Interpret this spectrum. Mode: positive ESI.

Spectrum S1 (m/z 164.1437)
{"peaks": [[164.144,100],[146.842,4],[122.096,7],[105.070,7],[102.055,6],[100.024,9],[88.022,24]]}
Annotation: Tentative composition C11H18N+. Retention time: 2.7 min.

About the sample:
Species: Cucumis melo
Acquired on: Q Exactive
Time: 5 days
Material: root, start section
Treatment: Bacillus subtilis 3610
Data set: bacterized roots
